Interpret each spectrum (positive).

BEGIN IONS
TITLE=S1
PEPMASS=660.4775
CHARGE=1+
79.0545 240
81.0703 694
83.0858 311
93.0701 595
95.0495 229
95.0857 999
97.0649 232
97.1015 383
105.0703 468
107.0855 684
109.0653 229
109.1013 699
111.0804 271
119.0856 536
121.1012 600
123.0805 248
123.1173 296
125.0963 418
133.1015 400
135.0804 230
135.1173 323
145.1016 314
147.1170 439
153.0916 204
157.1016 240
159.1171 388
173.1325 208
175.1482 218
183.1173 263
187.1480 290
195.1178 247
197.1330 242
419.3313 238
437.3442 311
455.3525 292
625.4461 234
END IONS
Low-mass fragments fit 173.1325 C13H17+, 159.1171 C12H15+, 157.1016 C12H13+, 153.0916 C9H13O2+, 135.1173 C10H15+, 123.1173 C9H15+, 119.0856 C9H11+, 109.1013 C8H13+, 109.0653 C7H9O+, 107.0855 C8H11+, 105.0703 C8H9+, 97.1015 C7H13+, 97.0649 C6H9O+, 95.0857 C7H11+, 95.0495 C6H7O+, 93.0701 C7H9+, 83.0858 C6H11+, 81.0703 C6H9+, 79.0545 C6H7+. Candidate ion formulas, none certain: C39H67NO5P+ (score 0.08, explains 100%). RT 7.6 min.

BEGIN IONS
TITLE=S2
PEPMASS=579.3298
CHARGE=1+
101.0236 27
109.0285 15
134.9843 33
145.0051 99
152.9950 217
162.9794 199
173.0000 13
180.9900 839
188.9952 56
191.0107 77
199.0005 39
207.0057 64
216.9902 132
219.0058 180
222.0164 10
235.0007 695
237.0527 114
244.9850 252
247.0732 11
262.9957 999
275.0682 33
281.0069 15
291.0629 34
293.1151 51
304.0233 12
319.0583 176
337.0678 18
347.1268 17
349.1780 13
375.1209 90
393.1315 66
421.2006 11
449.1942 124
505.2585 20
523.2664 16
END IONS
Likely formula C28H51O10P ([M+H]+, ion C28H52O10P+). (p = 0.86). RT 7.4 min.
Fragment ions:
- 449.1942 = C20H34O9P+
- 393.1315 = C16H26O9P+
- 293.1151 = C12H22O6P+
- 262.9957 = C8H8O8P+
- 244.9850 = C8H6O7P+
- 237.0527 = C8H14O6P+
- 235.0007 = C7H8O7P+
- 219.0058 = C7H8O6P+
- 216.9902 = C7H6O6P+
- 207.0057 = C6H8O6P+
- 191.0107 = C6H8O5P+
- 188.9952 = C6H6O5P+
- 180.9900 = C4H6O6P+
- 162.9794 = C4H4O5P+
- 152.9950 = C3H6O5P+
- 145.0051 = C5H6O3P+
Chance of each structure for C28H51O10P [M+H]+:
- CCCCOC(=O)CC(C(=O)OCCCC)P(=O)(OCCCC)C(CC(=O)OCCCC)C(=O)OCCCC (in silico), p=0.18
- something else, p=0.82

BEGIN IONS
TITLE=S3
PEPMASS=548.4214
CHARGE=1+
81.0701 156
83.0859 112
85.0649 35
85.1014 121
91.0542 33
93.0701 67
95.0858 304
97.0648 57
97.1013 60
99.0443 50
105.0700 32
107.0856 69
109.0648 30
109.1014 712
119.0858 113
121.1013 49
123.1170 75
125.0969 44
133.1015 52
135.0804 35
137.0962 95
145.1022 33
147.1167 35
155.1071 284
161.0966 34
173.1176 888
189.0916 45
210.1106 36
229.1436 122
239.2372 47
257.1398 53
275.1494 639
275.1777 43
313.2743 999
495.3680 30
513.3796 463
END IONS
Low-mass fragments fit 173.1176 C9H17O3+, 155.1071 C9H15O2+, 137.0962 C9H13O+, 123.1170 C9H15+, 119.0858 C9H11+, 109.1014 C8H13+, 107.0856 C8H11+, 99.0443 C5H7O2+, 97.1013 C7H13+, 97.0648 C6H9O+, 95.0858 C7H11+, 93.0701 C7H9+, 85.1014 C6H13+, 83.0859 C6H11+, 81.0701 C6H9+. RT 7.5 min.

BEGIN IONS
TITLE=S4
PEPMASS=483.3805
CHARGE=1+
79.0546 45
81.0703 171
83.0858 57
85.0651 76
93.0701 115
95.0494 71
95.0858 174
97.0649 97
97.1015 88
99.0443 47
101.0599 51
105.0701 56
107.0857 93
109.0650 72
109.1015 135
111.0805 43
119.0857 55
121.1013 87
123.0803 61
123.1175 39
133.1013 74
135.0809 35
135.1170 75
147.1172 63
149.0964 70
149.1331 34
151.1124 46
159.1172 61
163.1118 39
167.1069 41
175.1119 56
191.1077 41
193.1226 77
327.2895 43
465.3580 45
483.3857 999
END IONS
Low-mass fragments fit 163.1118 C11H15O+, 159.1172 C12H15+, 151.1124 C10H15O+, 149.1331 C11H17+, 135.1170 C10H15+, 123.1175 C9H15+, 119.0857 C9H11+, 111.0805 C7H11O+, 109.1015 C8H13+, 109.0650 C7H9O+, 107.0857 C8H11+, 105.0701 C8H9+, 101.0599 C5H9O2+, 99.0443 C5H7O2+, 97.1015 C7H13+, 97.0649 C6H9O+, 95.0858 C7H11+, 95.0494 C6H7O+, 93.0701 C7H9+, 85.0651 C5H9O+, 83.0858 C6H11+, 81.0703 C6H9+, 79.0546 C6H7+. RT 7.5 min.

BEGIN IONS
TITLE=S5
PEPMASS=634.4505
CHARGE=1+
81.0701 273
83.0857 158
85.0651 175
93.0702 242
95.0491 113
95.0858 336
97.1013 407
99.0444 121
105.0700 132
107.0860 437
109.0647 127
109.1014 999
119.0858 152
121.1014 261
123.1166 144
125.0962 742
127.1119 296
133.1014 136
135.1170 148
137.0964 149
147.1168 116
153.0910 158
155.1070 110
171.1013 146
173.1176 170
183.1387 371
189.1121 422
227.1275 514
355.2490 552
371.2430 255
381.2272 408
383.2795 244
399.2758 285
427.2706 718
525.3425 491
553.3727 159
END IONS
Tentative composition C31H65NNaO10+. This ion alone may not settle the call. (p = 0.59). RT 7.6 min.
Fragment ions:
- 227.1275 = C12H19O4+
- 189.1121 = C9H17O4+
- 183.1387 = C11H19O2+
- 173.1176 = C9H17O3+
- 171.1013 = C9H15O3+
- 155.1070 = C9H15O2+
- 153.0910 = C9H13O2+
- 137.0964 = C9H13O+
- 135.1170 = C10H15+
- 127.1119 = C8H15O+
- 123.1166 = C9H15+
- 119.0858 = C9H11+
- 109.1014 = C8H13+
- 109.0647 = C7H9O+
- 107.0860 = C8H11+
- 105.0700 = C8H9+
- 99.0444 = C5H7O2+
- 97.1013 = C7H13+
- 95.0858 = C7H11+
- 95.0491 = C6H7O+
- 93.0702 = C7H9+
- 85.0651 = C5H9O+
- 83.0857 = C6H11+
- 81.0701 = C6H9+

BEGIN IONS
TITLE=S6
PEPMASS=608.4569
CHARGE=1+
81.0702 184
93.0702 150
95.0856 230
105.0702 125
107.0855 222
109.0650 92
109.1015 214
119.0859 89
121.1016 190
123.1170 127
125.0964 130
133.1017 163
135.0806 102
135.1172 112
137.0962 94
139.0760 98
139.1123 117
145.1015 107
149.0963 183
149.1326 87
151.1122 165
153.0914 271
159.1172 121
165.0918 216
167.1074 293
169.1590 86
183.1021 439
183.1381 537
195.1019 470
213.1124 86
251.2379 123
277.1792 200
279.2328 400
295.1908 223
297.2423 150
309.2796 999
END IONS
Candidate ion formulas, none certain: C32H66NO7S+ (score 0.82, explains 100%). Under C32H66NO7S+: fragments: 309.2796 C20H37O2+, 297.2423 C18H33O3+, 295.1908 C17H27O4+, 279.2328 C18H31O2+, 277.1792 C17H25O3+, 251.2379 C17H31O+, 213.1124 C11H17O4+, 195.1019 C11H15O3+, 183.1381 C11H19O2+, 183.1021 C10H15O3+, 169.1590 C11H21O+, 167.1074 C10H15O2+, 165.0918 C10H13O2+, 159.1172 C12H15+, 153.0914 C9H13O2+, 151.1122 C10H15O+, 149.1326 C11H17+, 139.1123 C9H15O+, 139.0760 C8H11O2+, 137.0962 C9H13O+, 135.1172 C10H15+, 123.1170 C9H15+, 119.0859 C9H11+, 109.1015 C8H13+, 109.0650 C7H9O+, 107.0855 C8H11+, 105.0702 C8H9+, 95.0856 C7H11+, 93.0702 C7H9+, 81.0702 C6H9+. RT 7.6 min.

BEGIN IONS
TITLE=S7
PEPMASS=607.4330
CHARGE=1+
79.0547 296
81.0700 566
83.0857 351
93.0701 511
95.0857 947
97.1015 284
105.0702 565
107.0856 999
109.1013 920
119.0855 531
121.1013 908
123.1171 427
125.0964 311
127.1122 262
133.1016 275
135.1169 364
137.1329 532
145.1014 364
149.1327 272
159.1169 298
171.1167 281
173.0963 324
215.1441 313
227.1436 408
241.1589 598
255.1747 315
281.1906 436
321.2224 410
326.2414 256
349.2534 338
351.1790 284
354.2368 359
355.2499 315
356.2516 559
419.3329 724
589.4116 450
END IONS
Low-mass fragments fit 171.1167 C13H15+, 159.1169 C12H15+, 149.1327 C11H17+, 137.1329 C10H17+, 135.1169 C10H15+, 127.1122 C8H15O+, 123.1171 C9H15+, 119.0855 C9H11+, 109.1013 C8H13+, 107.0856 C8H11+, 105.0702 C8H9+, 97.1015 C7H13+, 95.0857 C7H11+, 93.0701 C7H9+, 83.0857 C6H11+, 81.0700 C6H9+, 79.0547 C6H7+. RT 7.6 min.

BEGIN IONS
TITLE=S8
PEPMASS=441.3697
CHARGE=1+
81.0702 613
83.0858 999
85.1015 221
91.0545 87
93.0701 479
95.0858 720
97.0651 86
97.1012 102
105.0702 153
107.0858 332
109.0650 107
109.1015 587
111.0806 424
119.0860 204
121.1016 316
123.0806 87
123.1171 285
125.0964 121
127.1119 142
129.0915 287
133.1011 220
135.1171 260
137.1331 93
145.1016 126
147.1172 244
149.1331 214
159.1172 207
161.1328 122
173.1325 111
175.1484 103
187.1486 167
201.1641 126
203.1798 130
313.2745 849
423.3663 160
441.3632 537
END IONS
Low-mass fragments fit 173.1325 C13H17+, 161.1328 C12H17+, 159.1172 C12H15+, 149.1331 C11H17+, 137.1331 C10H17+, 135.1171 C10H15+, 129.0915 C7H13O2+, 127.1119 C8H15O+, 123.1171 C9H15+, 119.0860 C9H11+, 111.0806 C7H11O+, 109.1015 C8H13+, 109.0650 C7H9O+, 107.0858 C8H11+, 105.0702 C8H9+, 97.1012 C7H13+, 97.0651 C6H9O+, 95.0858 C7H11+, 93.0701 C7H9+, 91.0545 C7H7+, 85.1015 C6H13+, 83.0858 C6H11+, 81.0702 C6H9+. RT 7.6 min.

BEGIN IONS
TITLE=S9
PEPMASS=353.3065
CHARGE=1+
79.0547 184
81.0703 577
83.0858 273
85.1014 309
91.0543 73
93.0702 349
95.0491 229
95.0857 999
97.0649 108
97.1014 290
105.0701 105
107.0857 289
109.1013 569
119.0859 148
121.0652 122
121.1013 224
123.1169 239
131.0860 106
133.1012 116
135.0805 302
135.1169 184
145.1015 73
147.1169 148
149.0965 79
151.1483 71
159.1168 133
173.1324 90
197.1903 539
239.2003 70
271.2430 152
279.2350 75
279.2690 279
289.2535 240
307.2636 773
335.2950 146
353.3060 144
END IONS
Tentatively the lipid FA 20:2;O ethyl ester (C22H40O3, [M+H]+). (p = 0.72). RT 7.4 min.
Fragment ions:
- 353.3060 = C22H41O3+ (precursor)
- 335.2950 = C22H39O2+ (loss of H2O)
- 307.2636 = C20H35O2+ (loss of C2H6O)
- 289.2535 = C20H33O+ (loss of C2H8O2)
- 279.2690 = C19H35O+ (loss of C3H6O2)
- 271.2430 = C20H31+ (loss of C2H10O3)
- 239.2003 = C15H27O2+
- 197.1903 = C13H25O+
- 173.1324 = C13H17+
- 159.1168 = C12H15+
- 151.1483 = C11H19+
- 135.1169 = C10H15+
- 131.0860 = C10H11+
- 123.1169 = C9H15+
- 121.0652 = C8H9O+
- 119.0859 = C9H11+
- 109.1013 = C8H13+
- 107.0857 = C8H11+
- 105.0701 = C8H9+
- 97.1014 = C7H13+
- 97.0649 = C6H9O+
- 95.0857 = C7H11+
- 95.0491 = C6H7O+
- 93.0702 = C7H9+
- 91.0543 = C7H7+
- 85.1014 = C6H13+
- 83.0858 = C6H11+
- 81.0703 = C6H9+
- 79.0547 = C6H7+

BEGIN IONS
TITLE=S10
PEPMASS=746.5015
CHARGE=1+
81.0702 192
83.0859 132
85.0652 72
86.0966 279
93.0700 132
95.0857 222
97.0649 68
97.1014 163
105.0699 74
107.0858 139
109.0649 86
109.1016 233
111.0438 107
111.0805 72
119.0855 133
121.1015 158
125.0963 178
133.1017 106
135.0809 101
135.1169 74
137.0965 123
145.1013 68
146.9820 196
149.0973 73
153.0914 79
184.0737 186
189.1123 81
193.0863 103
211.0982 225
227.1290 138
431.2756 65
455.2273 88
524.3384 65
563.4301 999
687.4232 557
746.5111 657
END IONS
Low-mass fragments fit 137.0965 C9H13O+, 135.1169 C10H15+, 119.0855 C9H11+, 111.0805 C7H11O+, 109.1016 C8H13+, 109.0649 C7H9O+, 107.0858 C8H11+, 105.0699 C8H9+, 97.1014 C7H13+, 97.0649 C6H9O+, 95.0857 C7H11+, 93.0700 C7H9+, 86.0966 C5H12N+, 85.0652 C5H9O+, 83.0859 C6H11+, 81.0702 C6H9+. RT 7.6 min.

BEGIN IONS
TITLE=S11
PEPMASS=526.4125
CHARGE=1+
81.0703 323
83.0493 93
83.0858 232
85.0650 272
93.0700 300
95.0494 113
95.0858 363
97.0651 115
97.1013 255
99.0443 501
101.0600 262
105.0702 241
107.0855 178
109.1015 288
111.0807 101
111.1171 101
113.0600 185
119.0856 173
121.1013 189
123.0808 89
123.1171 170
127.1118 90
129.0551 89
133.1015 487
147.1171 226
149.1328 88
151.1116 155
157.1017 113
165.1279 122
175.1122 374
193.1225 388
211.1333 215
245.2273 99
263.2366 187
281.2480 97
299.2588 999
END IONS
Likely formula C30H52O6 ([M+NH4]+, ion C30H56NO6+). (p = 0.89). RT 7.4 min.
Fragment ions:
- 299.2588 = C18H35O3+
- 281.2480 = C18H33O2+
- 263.2366 = C18H31O+
- 245.2273 = C18H29+
- 211.1333 = C12H19O3+
- 193.1225 = C12H17O2+
- 175.1122 = C12H15O+
- 165.1279 = C11H17O+
- 157.1017 = C12H13+
- 151.1116 = C10H15O+
- 149.1328 = C11H17+
- 129.0551 = C6H9O3+
- 127.1118 = C8H15O+
- 123.1171 = C9H15+
- 119.0856 = C9H11+
- 113.0600 = C6H9O2+
- 111.1171 = C8H15+
- 111.0807 = C7H11O+
- 109.1015 = C8H13+
- 107.0855 = C8H11+
- 105.0702 = C8H9+
- 101.0600 = C5H9O2+
- 99.0443 = C5H7O2+
- 97.1013 = C7H13+
- 97.0651 = C6H9O+
- 95.0858 = C7H11+
- 95.0494 = C6H7O+
- 93.0700 = C7H9+
- 85.0650 = C5H9O+
- 83.0858 = C6H11+
- 83.0493 = C5H7O+
- 81.0703 = C6H9+

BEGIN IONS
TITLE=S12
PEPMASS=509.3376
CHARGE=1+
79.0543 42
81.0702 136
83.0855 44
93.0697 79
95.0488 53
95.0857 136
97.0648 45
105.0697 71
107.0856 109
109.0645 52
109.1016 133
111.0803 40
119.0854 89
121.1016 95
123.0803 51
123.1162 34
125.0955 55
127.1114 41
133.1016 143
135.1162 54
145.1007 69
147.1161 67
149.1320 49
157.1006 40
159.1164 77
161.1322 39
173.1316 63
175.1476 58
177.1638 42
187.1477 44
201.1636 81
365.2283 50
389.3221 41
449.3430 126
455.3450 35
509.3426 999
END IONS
Low-mass fragments fit 161.1322 C12H17+, 159.1164 C12H15+, 119.0854 C9H11+, 109.1016 C8H13+, 107.0856 C8H11+, 105.0697 C8H9+, 97.0648 C6H9O+, 95.0857 C7H11+, 93.0697 C7H9+, 83.0855 C6H11+, 81.0702 C6H9+, 79.0543 C6H7+. Candidate ion formulas, none certain: C31H45N2O4+ (score 0.21, explains 79%). RT 7.6 min.

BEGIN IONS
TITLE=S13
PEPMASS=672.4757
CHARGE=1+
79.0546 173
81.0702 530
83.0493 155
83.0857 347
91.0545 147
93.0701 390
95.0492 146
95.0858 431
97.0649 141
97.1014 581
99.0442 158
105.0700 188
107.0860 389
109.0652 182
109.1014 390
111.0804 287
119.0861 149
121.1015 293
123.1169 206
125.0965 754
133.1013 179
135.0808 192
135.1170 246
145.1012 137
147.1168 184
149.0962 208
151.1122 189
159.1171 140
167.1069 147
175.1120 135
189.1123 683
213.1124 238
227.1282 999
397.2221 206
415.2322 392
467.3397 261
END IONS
Low-mass fragments fit 159.1171 C12H15+, 151.1122 C10H15O+, 135.1170 C10H15+, 123.1169 C9H15+, 119.0861 C9H11+, 109.1014 C8H13+, 109.0652 C7H9O+, 107.0860 C8H11+, 105.0700 C8H9+, 99.0442 C5H7O2+, 97.1014 C7H13+, 97.0649 C6H9O+, 95.0858 C7H11+, 95.0492 C6H7O+, 93.0701 C7H9+, 91.0545 C7H7+, 83.0857 C6H11+, 83.0493 C5H7O+, 81.0702 C6H9+, 79.0546 C6H7+. RT 7.7 min.

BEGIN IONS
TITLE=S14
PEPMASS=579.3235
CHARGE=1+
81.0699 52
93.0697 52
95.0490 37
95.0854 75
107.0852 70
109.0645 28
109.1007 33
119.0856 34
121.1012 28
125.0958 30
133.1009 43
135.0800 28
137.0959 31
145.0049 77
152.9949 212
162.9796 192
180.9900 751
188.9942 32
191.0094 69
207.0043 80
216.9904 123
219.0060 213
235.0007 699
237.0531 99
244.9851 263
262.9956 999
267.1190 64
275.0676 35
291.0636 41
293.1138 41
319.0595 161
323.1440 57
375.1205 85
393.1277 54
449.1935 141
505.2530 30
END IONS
Low-mass fragments fit 107.0852 C8H11+, 95.0854 C7H11+, 93.0697 C7H9+, 81.0699 C6H9+. RT 7.5 min.

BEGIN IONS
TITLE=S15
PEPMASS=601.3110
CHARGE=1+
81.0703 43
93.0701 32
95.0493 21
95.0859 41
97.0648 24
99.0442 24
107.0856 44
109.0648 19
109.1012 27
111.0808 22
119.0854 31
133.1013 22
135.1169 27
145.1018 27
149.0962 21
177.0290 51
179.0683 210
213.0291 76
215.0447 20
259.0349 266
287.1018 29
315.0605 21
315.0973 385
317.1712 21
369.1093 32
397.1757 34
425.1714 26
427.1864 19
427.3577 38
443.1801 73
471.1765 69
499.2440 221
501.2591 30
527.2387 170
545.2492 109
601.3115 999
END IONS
Likely formula C28H51O10P ([M+Na]+, ion C28H51NaO10P+). A better scan would help confirm this. (p = 0.73). RT 7.4 min.
Fragment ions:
- 601.3115 = C28H51NaO10P+ (precursor)
- 545.2492 = C24H43NaO10P+ (loss of C4H8)
- 527.2387 = C24H41NaO9P+ (loss of C4H10O)
- 501.2591 = C23H43NaO8P+
- 499.2440 = C23H41NaO8P+
- 471.1765 = C20H33NaO9P+
- 443.1801 = C19H33NaO8P+
- 427.1864 = C19H33NaO7P+
- 425.1714 = C19H31NaO7P+
- 397.1757 = C18H31NaO6P+
- 369.1093 = C15H23NaO7P+
- 315.0973 = C12H21NaO6P+
- 315.0605 = C11H17NaO7P+
- 287.1018 = C11H21NaO5P+
- 259.0349 = C8H13NaO6P+
- 215.0447 = C7H13NaO4P+
- 213.0291 = C7H11NaO4P+
- 179.0683 = C8H12NaO3+
- 177.0290 = C4H11NaO4P+
- 135.1169 = C10H15+
- 119.0854 = C9H11+
- 111.0808 = C7H11O+
- 109.1012 = C8H13+
- 109.0648 = C7H9O+
- 107.0856 = C8H11+
- 99.0442 = C5H7O2+
- 97.0648 = C6H9O+
- 95.0859 = C7H11+
- 95.0493 = C6H7O+
- 93.0701 = C7H9+
- 81.0703 = C6H9+

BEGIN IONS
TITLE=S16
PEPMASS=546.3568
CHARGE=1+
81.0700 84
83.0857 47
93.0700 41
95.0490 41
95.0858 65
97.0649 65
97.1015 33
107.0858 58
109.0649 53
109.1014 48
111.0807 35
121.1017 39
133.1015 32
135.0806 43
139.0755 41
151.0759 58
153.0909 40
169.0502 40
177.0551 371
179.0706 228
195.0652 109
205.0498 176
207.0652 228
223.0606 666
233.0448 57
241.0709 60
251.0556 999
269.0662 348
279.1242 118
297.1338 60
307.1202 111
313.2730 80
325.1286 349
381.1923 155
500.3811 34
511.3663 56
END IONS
Candidate ion formulas, none certain: C28H53NO7P+ (score 0.78, explains 96%). The first would be C28H52NO7P as [M+H]+. Under C28H53NO7P+: main product ions: 313.2730 C19H37O3+, 207.0652 C11H11O4+, 205.0498 C11H9O4+, 195.0652 C10H11O4+, 179.0706 C10H11O3+, 177.0551 C10H9O3+, 153.0909 C9H13O2+, 151.0759 C9H11O2+, 139.0755 C8H11O2+, 109.1014 C8H13+, 109.0649 C7H9O+, 107.0858 C8H11+, 97.0649 C6H9O+, 95.0858 C7H11+, 95.0490 C6H7O+, 93.0700 C7H9+, 83.0857 C6H11+, 81.0700 C6H9+. RT 7.6 min.

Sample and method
MS platform: Q Exactive
Run details: run type: blank
Title: Homechem LCMS data
